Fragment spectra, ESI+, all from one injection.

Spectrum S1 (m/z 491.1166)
DOMINANT (> 60 %): 177.054 [C10H9O3+]. MAJOR (25–60 %): 145.029 [C9H5O2+]. MINOR (5–25 %): 178.063	395.109 [C22H19O7+ loss of CH4O5]	179.056	290.147	481.307	185.007 [C7H5O6+]	173.023	207.027 [C10H7O5+]	489.265	325.105 [C19H17O5+]	354.105	145.003	188.983. TRACE (≤ 5 %): 226.127	345.114	326.103	427.146	289.007	118.037	225.058 [C7H13O8+]	489.183	385.243	400.067	475.116	473.253	488.327.
Result: Ion formula probably C23H23O12+. A better scan would help confirm this. Observed at 3.2 min.

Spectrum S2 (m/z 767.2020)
DOMINANT (> 60 %): 317.066 [C16H13O7+]. MAJOR (25–60 %): 127.040 [C6H7O3+]. MINOR (5–25 %): 145.050 [C6H9O4+]	318.068	271.080 [C12H15O7+]	307.102 [C12H19O9+]	163.056	85.030 [C4H5O2+]	451.147	99.045 [C5H7O2+]	767.195 [precursor]. TRACE (≤ 5 %): 433.138	289.089 [C12H17O8+]	397.112 [C18H21O10+]	313.088 [C14H17O8+]	103.039	253.070	349.116	302.034	97.027	285.036	187.064	359.074	207.065	434.134.
Result: Ion C34H39O20+, likely [M+H]+ of C34H38O20; structure open. Observed at 3.3 min.
Chance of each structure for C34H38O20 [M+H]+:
COc1cc(-c2oc3cc(O)cc(O)c3c(=O)c2OC2OC(COC(=O)CC(C)(O)CC(=O)O)C(O)C(O)C2OC2OC(C)C(=O)C(O)C2O)ccc1O (in silico), p=11%
other, p=89%

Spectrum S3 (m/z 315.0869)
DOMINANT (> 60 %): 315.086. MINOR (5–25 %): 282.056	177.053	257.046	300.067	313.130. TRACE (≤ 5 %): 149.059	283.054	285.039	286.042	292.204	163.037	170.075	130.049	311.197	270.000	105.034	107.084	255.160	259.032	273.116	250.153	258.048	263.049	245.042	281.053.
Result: Ion C17H15O6+, likely [M+H]+ of C17H14O6; structure open. Observed at 3.4 min.

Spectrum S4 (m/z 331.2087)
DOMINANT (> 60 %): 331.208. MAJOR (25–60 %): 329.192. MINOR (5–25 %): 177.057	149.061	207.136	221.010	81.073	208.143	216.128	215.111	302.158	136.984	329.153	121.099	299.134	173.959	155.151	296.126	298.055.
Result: Ion formula C15H32NaO6+; adduct and structure open. This ion alone may not settle the call. Observed at 3.2 min.

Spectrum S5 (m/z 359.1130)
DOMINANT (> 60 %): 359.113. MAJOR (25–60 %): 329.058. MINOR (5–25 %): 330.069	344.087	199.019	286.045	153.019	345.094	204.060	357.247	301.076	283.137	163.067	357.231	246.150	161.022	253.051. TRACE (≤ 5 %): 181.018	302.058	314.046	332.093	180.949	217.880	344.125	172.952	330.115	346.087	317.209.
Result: Ion C19H19O7+, likely [M+H]+ of C19H18O7; structure open. Observed at 3.9 min.

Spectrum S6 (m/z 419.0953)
DOMINANT (> 60 %): 105.034 [C7H5O+]. MINOR (5–25 %): 401.098	123.041	345.078	124.046	210.032	376.131	251.060	231.064 [C13H11O4+]	263.067 [C17H11O3+]	371.163	387.116	171.139	357.077	384.153	106.036	252.114	357.058 [C18H13O8+ loss of C2H6O2]	396.100	271.145	408.871	133.088	165.078	347.076 [C17H15O8+ loss of C3H4O2]	171.041	280.057	348.077. TRACE (≤ 5 %): 385.072.
Result: Ion formula C20H19O10+; adduct and structure open. Class: Organooxygen compounds. A better scan would help confirm this. Observed at 3.3 min.

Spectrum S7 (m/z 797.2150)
DOMINANT (> 60 %): 347.076 [C17H15O8+]. MAJOR (25–60 %): 127.039 [C6H7O3+]. MINOR (5–25 %): 332.049	145.049 [C6H9O4+]	103.039 [C4H7O3+]	271.084	348.076	289.088 [C12H17O8+]	317.028 [C15H9O8+]	433.133 [C18H25O12+]	187.060 [C8H11O5+]	334.055	177.052	331.044 [C16H11O8+]	97.029 [C5H5O2+]. TRACE (≤ 5 %): 109.029 [C6H5O2+]	307.101 [C12H19O9+]	797.216 [precursor]	191.084	233.047	231.059	253.072	397.133	333.053	205.074	229.064	91.040	506.370.
Result: Ion C35H41O21+, likely [M+H]+ of C35H40O21; structure open. Observed at 3.3 min.

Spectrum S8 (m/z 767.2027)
DOMINANT (> 60 %): 317.065 [C16H13O7+]. MINOR (5–25 %): 271.077 [C19H11O2+]	318.070	127.041	289.096	302.036	97.027 [C5H5O2+]	103.038 [C4H7O3+]	767.214	285.034	379.689	167.031	290.015. TRACE (≤ 5 %): 229.054 [C6H13O9+]	247.023 [C12H7O6+]	81.034 [C5H5O+]	202.087	763.335	145.052	331.090	347.063	177.058	732.135	151.072	207.068	647.743	397.110	431.190.
Result: Ion formula probably C34H39O20+. Observed at 3.3 min.

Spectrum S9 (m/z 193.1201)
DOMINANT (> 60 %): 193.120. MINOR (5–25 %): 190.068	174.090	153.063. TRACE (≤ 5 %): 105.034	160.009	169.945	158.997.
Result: Ion formula C10H18NaO2+; adduct and structure open. This ion alone may not settle the call. Observed at 3.2 min.

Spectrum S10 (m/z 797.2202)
DOMINANT (> 60 %): 347.074 [C17H15O8+]. MINOR (5–25 %): 187.051	127.038 [C6H7O3+]	145.047	348.087	317.070 [C9H17O12+]	332.053	103.043	81.036	149.099	163.059 [C6H11O5+]	271.081 [C12H15O7+]	433.141 [C29H21O4+]	760.363	294.075	748.290	261.042 [C6H13O11+]	193.050 [C10H9O4+]	168.011	201.058	245.103 [C11H17O6+]	391.031	487.959	388.058	247.088	329.142 [C12H25O10+]	517.113 [C21H25O15+]	547.128.
Result: Ion formula probably C35H41O21+. A better scan would help confirm this. Observed at 3.3 min.

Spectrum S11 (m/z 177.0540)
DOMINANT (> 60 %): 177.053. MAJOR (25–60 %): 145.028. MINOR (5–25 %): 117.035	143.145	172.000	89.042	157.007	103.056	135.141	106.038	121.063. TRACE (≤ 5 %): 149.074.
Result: Ion C10H9O3+, likely [M+H]+ of C10H8O3; structure open. Observed at 3.2 min.

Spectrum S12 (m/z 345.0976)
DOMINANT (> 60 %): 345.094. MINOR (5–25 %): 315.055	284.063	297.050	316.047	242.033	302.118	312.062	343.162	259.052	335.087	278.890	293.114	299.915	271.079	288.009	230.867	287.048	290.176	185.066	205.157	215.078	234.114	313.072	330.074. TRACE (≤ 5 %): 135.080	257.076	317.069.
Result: Ion formula probably C18H17O7+. Observed at 3.5 min.

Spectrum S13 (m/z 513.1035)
DOMINANT (> 60 %): 513.102 [precursor]. MINOR (5–25 %): 177.054 [C10H9O3+]	337.055	319.046 [C15H11O8+]	178.057	199.127	192.043	148.815	338.054	414.947	207.061 [C9H12NaO4+]. TRACE (≤ 5 %): 149.057 [C7H10NaO2+]	212.130	231.049 [C9H11O7+]	267.123	349.107	511.342	267.170	334.081	338.103	124.079	193.098	318.060	423.073 [C22H15O9+ loss of CH7NaO3]	288.993 [C11H6NaO8+]	479.201	197.096 [C14H13O+]	252.998.
Result: Ion formula probably C23H22NaO12+. A better scan would help confirm this. Observed at 3.2 min.

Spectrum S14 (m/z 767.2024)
DOMINANT (> 60 %): 317.063 [C16H13O7+]. MAJOR (25–60 %): 127.039 [C6H7O3+]	97.029 [C5H5O2+]. MINOR (5–25 %): 318.069	145.048 [C6H9O4+]	271.081 [C12H15O7+]	367.144 [C29H19+]	187.059 [C8H11O5+]	313.090 [C14H17O8+]	412.006	224.178	434.140	128.042	359.080 [C11H19O13+]	317.999	765.357	172.082	365.226 [C28H29+]	594.240	85.028 [C4H5O2+]	153.020	285.116 [C10H21O9+]	81.039	141.125	163.062	289.089 [C12H17O8+]	523.295	763.436.
Result: Ion C34H39O20+, likely [M+H]+ of C34H38O20; structure open. Observed at 3.3 min.

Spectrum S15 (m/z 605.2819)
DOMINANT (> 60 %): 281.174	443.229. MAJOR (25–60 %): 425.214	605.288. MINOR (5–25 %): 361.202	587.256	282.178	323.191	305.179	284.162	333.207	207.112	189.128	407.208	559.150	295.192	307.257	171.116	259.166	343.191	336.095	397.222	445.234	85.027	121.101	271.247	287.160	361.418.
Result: Mass differences fit C6H10O5 to 443.229, C6H12O6 to 425.214, C12H20O10 to 281.174. No confident formula. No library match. Observed at 3.4 min.

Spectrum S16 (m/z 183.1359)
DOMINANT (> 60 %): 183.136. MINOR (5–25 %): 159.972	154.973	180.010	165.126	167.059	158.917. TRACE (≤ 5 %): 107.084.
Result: Ion formula C9H20NaO2+; adduct and structure open. This ion alone may not settle the call. Observed at 3.3 min.

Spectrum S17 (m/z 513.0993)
DOMINANT (> 60 %): 513.098 [precursor]. MAJOR (25–60 %): 177.054 [C10H9O3+]. MINOR (5–25 %): 337.053	269.101	319.043	145.027 [C9H5O2+]	369.003 [C12H10NaO12+]	121.119	249.086 [C15H14NaO2+]	263.223	146.121	235.098	133.067	231.027	394.107	199.017	367.253	433.063	250.064	121.073	197.017	273.059	337.096	362.015	289.155	163.040 [C9H7O3+]	338.061	355.064.
Result: Ion formula probably C23H22NaO12+. Observed at 3.2 min.
Chance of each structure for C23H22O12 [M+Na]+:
C=CC(O)=C(O)C=C(C)C=CC(=O)OC(C(=O)O)C(OC(=O)C=Cc1ccc(O)c(O)c1)C(=O)O, p=14%
O=C(OCC1OC(Oc2ccc(O)c3cccc(O)c23)C(O)C(O)C1O)c1cc(O)c(O)c(O)c1, p=4%
other, p=82%

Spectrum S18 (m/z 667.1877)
DOMINANT (> 60 %): 361.092 [C18H17O8+]. MINOR (5–25 %): 362.093	272.068	300.058	667.182 [precursor]	346.066	127.039 [C6H7O3+]	665.347	363.094. TRACE (≤ 5 %): 184.068	145.050	177.057	328.056	361.176	86.105	147.104	128.045	335.978	580.195	163.111	187.060	314.124	341.073	228.990	288.999	312.322	362.142	480.702.
Result: Tentatively COc1cc(-c2cc(=O)c3c(O)c(OC)c(O)c(OC)c3o2)ccc1OC1OC(COC(=O)CC(C)(O)CC(=O)O)C(O)C(O)C1O or a related isomer (C30H34O17, [M+H]+). Class: Flavonoids. Observed at 3.6 min.
Chance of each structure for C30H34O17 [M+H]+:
COc1cc(-c2cc(=O)c3c(O)c(OC)c(OC4OC(COC(=O)CC(C)(O)CC(=O)O)C(O)C(O)C4O)c(OC)c3o2)ccc1O, p=13%
COc1cc(-c2cc(=O)c3c(O)c(OC)c(O)c(OC)c3o2)ccc1OC1OC(COC(=O)CC(C)(O)CC(=O)O)C(O)C(O)C1O, p=9%
COc1cc(-c2cc(=O)c3c(O)c(OC)c(OC4OC(COC(=O)CC(C)(O)CC(=O)O)C(O)C(O)C4O)cc3o2)cc(OC)c1O (in silico), p=7%
other, p=71%

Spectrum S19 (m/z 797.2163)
DOMINANT (> 60 %): 347.080 [C10H19O13+]. MAJOR (25–60 %): 127.040 [C6H7O3+]. MINOR (5–25 %): 332.059	145.052	271.084	177.055 [C10H9O3+]	794.213	348.072	187.061	349.101	695.277	304.056	397.141 [C26H21O4+]	507.441	325.112 [C12H21O10+]	121.039	373.129	389.090 [C12H21O14+]	455.092 [C23H19O10+]	249.078	269.023	289.039 [C7H13O12+]	371.158	433.146 [C22H25O9+]	317.051 [C12H13O10+]	248.092	272.076	331.135 [C15H23O8+].
Result: Ion formula probably C35H41O21+. A better scan would help confirm this. Observed at 3.3 min.

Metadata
Source: Citrus sinensis
Instrument: maXis 4G
Material: leaf
Extract: ethanol (100%)
Dataset: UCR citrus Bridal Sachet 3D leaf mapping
Keywords: citrus, orange, HLB, greening, leaf
